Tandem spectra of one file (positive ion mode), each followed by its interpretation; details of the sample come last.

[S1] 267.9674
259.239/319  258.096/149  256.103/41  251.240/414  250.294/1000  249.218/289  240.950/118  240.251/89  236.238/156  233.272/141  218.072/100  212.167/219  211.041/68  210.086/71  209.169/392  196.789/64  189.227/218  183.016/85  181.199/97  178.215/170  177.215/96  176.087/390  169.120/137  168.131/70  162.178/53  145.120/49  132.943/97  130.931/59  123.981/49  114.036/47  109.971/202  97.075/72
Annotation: Likely inorganic or metal-containing ion. A better scan would help confirm this. (p = 0.78). Eluted at 3.8 min.

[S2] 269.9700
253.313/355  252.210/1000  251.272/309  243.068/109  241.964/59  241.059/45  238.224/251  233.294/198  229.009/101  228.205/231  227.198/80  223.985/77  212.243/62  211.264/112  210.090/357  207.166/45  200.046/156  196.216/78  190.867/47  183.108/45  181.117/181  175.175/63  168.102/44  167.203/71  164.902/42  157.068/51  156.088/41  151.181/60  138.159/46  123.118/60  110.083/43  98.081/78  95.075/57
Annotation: Likely inorganic or metal-containing ion. A better scan would help confirm this. (p = 0.78). Eluted at 3.1 min.

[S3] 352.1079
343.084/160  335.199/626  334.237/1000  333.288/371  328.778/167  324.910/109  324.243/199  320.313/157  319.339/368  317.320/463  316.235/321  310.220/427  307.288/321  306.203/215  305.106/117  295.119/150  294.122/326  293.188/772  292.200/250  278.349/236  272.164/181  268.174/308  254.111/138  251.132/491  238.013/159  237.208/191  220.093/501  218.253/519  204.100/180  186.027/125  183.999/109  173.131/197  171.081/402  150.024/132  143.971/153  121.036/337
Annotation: The ion is C17H19N3NaO2S+. Another ion of the same compound would help confirm this. Much of the strong signal is not assigned to this ion. Eluted at 3.4 min.

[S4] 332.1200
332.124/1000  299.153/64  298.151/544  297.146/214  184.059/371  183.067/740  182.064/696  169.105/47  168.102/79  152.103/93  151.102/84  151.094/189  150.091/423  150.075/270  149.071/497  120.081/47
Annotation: Small ions: 150.091 C9H12NO+, 120.081 C8H10N+. Eluted at 3.2 min.

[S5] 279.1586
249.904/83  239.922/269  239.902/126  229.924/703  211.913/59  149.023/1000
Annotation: Tentatively Dibutyl phthalate, CCCCOC(=O)c1ccccc1C(=O)OCCCC or a related isomer (C16H22O4, [M+H]+). Eluted at 4.1 min.

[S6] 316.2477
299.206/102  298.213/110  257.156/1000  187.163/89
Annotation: Best ion formula, uncertain: C17H34NO4+. Much of the strong signal is not assigned to this ion. Eluted at 3.5 min.

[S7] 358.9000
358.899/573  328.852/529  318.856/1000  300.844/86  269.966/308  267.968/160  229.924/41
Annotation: Likely inorganic or metal-containing ion. (p = 0.80). Eluted at 3.1 min.

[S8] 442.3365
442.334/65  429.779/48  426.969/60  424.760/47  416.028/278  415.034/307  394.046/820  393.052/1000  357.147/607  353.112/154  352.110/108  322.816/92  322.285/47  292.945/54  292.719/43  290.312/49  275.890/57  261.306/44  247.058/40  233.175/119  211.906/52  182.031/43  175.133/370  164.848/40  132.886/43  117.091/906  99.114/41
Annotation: The ion is C21H48NO8+. Much of the strong signal is not assigned to this ion. Eluted at 3.2 min.

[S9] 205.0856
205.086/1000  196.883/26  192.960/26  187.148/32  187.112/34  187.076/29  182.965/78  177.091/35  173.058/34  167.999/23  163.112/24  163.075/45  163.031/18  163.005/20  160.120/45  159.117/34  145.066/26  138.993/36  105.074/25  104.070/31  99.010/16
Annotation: Best ion formula, uncertain: C12H13O3+. Eluted at 3.6 min.

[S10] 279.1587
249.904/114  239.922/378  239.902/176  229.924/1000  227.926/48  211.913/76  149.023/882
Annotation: Best ion formula, uncertain: C16H23O4+. Eluted at 3.5 min.

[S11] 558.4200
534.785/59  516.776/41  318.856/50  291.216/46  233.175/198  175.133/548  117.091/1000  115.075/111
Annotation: [M+NH4]+ of C27H56O10; best candidate, uncertain: PPG (9), CC(O)COC(C)COC(C)COC(C)COC(C)COC(C)COC(C)COC(C)COC(C)CO. Likely class: Organooxygen compounds. (p = 0.57). Eluted at 3.6 min.
Peaks: 115.075 C6H11O2+; 117.091 C6H13O2+; 175.133 C9H19O3+; 233.175 C12H25O4+; 291.216 C15H31O5+
Candidates for C27H56O10 [M+NH4]+, with the chance of each: PPG (9), CC(O)COC(C)COC(C)COC(C)COC(C)COC(C)COC(C)COC(C)COC(C)CO: 57%; other: 43%

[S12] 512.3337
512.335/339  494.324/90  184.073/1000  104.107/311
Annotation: A weak lead: LPC 16:0;O, C24H50NO8P, [M+H]+. (p = 0.99). Eluted at 3.5 min.
Peaks: 104.107 C5H14NO+; 184.073 C5H15NO4P+; 494.324 C24H49NO7P+ (H2O lost); 512.335 precursor

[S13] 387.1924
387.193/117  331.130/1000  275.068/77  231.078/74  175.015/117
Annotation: Tentative formulas, best first: C19H32O6P+ (score 0.54, explains 100%); C24H28NaO3+ (score 0.09, explains 100%). The first would be C19H31O6P as [M+H]+. Under C19H32O6P+: assigned ions: 331.130 C15H24O6P+, 275.068 C11H16O6P+, 231.078 C10H16O4P+, 175.015 C6H8O4P+. Losses from the precursor: C4H8 to 331.130. Eluted at 4.1 min.

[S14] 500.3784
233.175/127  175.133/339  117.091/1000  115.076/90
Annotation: [M+NH4]+ of C24H50O9, probably PPG (8), CC(O)COC(C)COC(C)COC(C)COC(C)COC(C)COC(C)COC(C)CO. (p = 0.76). Eluted at 3.4 min.
Peaks: 115.076 C6H11O2+; 117.091 C6H13O2+; 175.133 C9H19O3+; 233.175 C12H25O4+
Candidates for C24H50O9 [M+NH4]+, with the chance of each: PPG (8), CC(O)COC(C)COC(C)COC(C)COC(C)COC(C)COC(C)COC(C)CO: 76%; OCCCOCCCOCCCOCCCOCCCOCCCOCCCOCCCO: 5%; CC(O)COC(C)COC(C)COC(C)COCC(C)OCC(C)OCC(C)OCC(C)O: 4%; other: 15%

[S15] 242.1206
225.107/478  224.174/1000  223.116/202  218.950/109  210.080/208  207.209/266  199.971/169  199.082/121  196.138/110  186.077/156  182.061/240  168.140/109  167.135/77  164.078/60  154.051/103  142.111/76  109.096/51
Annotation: Best ion formula, uncertain: C12H20NO2S+. A better scan would help confirm this. Much of the strong signal is not assigned to this ion. Eluted at 3.5 min.

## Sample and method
Source: Homo sapiens
Mass spectrometer: LTQ Velos ETD
Method: LC-MS/MS lipidomics positive mode
Material: blood plasma
Clinical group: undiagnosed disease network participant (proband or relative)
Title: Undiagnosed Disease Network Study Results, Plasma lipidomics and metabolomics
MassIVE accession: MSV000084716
